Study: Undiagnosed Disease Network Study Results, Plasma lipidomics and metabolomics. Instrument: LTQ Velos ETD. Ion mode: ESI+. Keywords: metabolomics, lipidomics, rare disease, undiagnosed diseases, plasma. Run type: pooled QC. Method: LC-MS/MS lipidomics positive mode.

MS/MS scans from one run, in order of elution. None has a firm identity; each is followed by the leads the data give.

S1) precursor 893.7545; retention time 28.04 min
893.758/999 (precursor)
637.518/23 (C40H70NaO4+)
626.521/9
625.516/30
624.505/34
623.501/102 (C39H68NaO4+)
615.535/19
614.623/31
614.520/29
613.517/86
612.505/44
611.501/133
604.537/8
603.534/26
602.523/27
601.519/85 (C39H69O4+)
597.485/14
592.539/31
591.536/93 (C38H71O4+)
590.523/36
589.520/120 (C38H69O4+)
575.504/14 (C37H67O4+)
392.389/14
303.229/8 (C18H32NaO2+)
265.253/17 (C18H33O+)
264.269/186
263.237/11 (C18H31O+)
262.253/19
247.242/7
137.133/7
135.117/12 (C10H15+)
123.117/12 (C9H15+)
121.101/15 (C9H13+)
109.101/18 (C8H13+)
97.101/10 (C7H13+)
95.085/26 (C7H11+)
Composition C56H102NaO6+; not identified further. Likely class: Glycerolipids. Confidence 0.96.

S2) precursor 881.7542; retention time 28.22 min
863.879/39
626.609/44
625.619/681
607.648/53
606.641/63
605.694/43 (C43H89+)
603.640/60
600.597/60
599.607/999 (C40H80NaO+)
581.631/72
580.632/119
579.628/86
578.625/38
577.613/84
Likely formula C55H102O6 ([M+Na]+, ion C55H102NaO6+). This scan alone may not settle the call. Confidence 0.90.

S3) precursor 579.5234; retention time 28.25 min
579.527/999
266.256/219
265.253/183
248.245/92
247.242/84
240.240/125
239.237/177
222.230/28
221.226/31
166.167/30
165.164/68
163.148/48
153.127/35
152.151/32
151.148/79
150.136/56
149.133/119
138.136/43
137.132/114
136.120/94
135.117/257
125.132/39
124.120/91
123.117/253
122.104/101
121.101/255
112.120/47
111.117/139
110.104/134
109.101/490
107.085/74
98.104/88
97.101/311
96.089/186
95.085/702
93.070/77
Formula candidates: C39H67N2O+ 0.33. Fragments with one fitting formula: 165.164 C12H21+, 163.148 C12H19+, 153.127 C10H17O+, 151.148 C11H19+, 149.133 C11H17+, 137.132 C10H17+, 135.117 C10H15+, 125.132 C9H17+, 123.117 C9H15+, 121.101 C9H13+, 111.117 C8H15+, 109.101 C8H13+, 107.085 C8H11+, 97.101 C7H13+, 95.085 C7H11+, 93.070 C7H9+.

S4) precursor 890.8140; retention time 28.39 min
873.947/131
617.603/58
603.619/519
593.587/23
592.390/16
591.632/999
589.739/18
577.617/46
Tentative composition C56H108NO6+. This scan alone may not settle the call. Confidence 0.73.

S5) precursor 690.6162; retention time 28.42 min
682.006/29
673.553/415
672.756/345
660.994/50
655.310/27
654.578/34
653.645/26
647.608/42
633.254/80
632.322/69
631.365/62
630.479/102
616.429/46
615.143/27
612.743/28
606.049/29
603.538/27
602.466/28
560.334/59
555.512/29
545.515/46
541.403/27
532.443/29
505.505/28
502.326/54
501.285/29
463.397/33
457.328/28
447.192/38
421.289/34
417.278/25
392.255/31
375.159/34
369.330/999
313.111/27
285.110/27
Tentative composition C47H80NO2+. This scan alone may not settle the call. Much of the strong signal is not assigned to this ion.

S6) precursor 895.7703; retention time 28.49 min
639.666/185 (C42H87O3+)
627.652/55
626.593/52
625.665/539 (C45H85+)
614.605/80
613.631/999 (C43H81O+)
611.660/89
603.676/44
599.642/136
591.684/86
Likely formula C56H104O6 ([M+Na]+, ion C56H104NaO6+). This scan alone may not settle the call. Confidence 0.92.

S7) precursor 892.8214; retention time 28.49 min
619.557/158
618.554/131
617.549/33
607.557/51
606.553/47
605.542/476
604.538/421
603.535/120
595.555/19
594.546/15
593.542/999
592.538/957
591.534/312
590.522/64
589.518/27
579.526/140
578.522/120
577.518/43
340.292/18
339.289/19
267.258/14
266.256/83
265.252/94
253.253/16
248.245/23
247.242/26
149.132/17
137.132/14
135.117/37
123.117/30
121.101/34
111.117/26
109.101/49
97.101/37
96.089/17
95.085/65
Composition C56H108NO6+; not identified further. The selected precursor is its M+2 isotope peak.

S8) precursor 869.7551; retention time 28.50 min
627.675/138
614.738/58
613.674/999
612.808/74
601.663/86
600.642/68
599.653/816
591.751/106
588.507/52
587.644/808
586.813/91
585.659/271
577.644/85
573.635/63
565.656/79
Composition C54H102NaO6+; not identified further. This scan alone may not settle the call.

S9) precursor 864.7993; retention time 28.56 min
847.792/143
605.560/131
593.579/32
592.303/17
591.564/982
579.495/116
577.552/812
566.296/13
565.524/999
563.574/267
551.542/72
Tentative composition C54H106NO6+. This scan alone may not settle the call.

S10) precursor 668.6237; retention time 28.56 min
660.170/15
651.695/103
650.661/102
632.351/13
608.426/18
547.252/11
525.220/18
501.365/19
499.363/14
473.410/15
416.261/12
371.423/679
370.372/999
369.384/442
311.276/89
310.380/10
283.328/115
Tentative composition C45H80NO2+. The selected precursor is its M+2 isotope peak.

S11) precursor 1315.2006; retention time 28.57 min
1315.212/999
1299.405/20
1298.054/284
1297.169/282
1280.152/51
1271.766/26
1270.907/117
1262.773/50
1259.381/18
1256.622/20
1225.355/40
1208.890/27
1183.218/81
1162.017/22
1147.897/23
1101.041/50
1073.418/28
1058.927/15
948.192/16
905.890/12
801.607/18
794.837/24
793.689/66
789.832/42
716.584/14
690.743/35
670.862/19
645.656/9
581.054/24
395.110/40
Composition C90H156NO4+; not identified further. This ion alone may not settle the call.

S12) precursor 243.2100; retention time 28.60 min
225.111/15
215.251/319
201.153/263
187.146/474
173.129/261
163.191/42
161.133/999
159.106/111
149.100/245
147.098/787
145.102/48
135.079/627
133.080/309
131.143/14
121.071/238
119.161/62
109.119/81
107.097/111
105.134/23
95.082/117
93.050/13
Composition C18H27+; not identified further. This scan alone may not settle the call. Much of the strong signal is not assigned to this ion.

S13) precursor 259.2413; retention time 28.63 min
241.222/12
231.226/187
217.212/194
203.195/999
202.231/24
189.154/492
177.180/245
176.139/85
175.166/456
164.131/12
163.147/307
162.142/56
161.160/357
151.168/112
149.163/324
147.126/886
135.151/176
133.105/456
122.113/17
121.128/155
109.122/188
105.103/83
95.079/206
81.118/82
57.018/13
Composition C19H31+; not identified further. This scan alone may not settle the call. Much of the strong signal is not assigned to this ion.

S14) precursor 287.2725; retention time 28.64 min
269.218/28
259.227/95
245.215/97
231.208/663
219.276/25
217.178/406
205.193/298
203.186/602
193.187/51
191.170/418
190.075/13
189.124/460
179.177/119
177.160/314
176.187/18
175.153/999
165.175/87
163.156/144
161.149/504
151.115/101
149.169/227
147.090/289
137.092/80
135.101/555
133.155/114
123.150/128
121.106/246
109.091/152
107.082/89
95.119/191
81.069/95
Fragments with one fitting formula: 81.069 C6H9+.

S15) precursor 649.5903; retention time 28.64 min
649.592/999 (precursor)
441.373/90 (C30H49O2+)
427.357/33 (C29H47O2+)
415.357/42 (C28H47O2+)
387.326/88 (C26H43O2+)
375.325/40 (C25H43O2+)
373.310/132 (C25H41O2+)
361.310/149 (C24H41O2+)
347.294/74 (C23H39O2+)
341.320/61 (C25H41+)
335.295/38 (C22H39O2+)
333.279/117 (C22H37O2+)
329.320/47 (C24H41+)
327.305/61 (C24H39+)
321.279/85 (C21H37O2+)
319.263/106 (C21H35O2+)
315.304/37 (C23H39+)
313.289/54 (C23H37+)
307.263/42 (C20H35O2+)
301.289/54 (C22H37+)
287.273/34 (C21H35+)
219.211/33 (C16H27+)
205.195/36 (C15H25+)
193.195/36 (C14H25+)
189.164/40 (C14H21+)
175.148/37 (C13H19+)
163.148/44 (C12H19+)
149.133/59 (C11H17+)
147.117/37 (C11H15+)
137.133/39 (C10H17+)
135.117/63 (C10H15+)
123.117/59 (C9H15+)
121.101/53 (C9H13+)
109.101/77 (C8H13+)
107.085/34 (C8H11+)
95.085/93 (C7H11+)
Tentatively the lipid CE 18:2 (C45H76O2, [M+H]+). Confidence 0.51.

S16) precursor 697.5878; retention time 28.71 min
697.589/669 (precursor)
370.354/23
369.351/127 (C27H45+)
330.249/137
329.245/999 (C20H34NaO2+)
312.298/11
287.274/10
259.242/11
257.226/12
243.211/16
215.179/17
203.179/12
201.164/10
189.163/12
175.148/29
161.133/56 (C12H17+)
149.133/29
147.117/55 (C11H15+)
135.117/34
133.101/11
123.117/14
121.101/15
109.101/26
95.085/23
Likely formula C47H78O2 ([M+Na]+, ion C47H78NaO2+). Likely class: Steroids and steroid derivatives. Confidence 0.94.
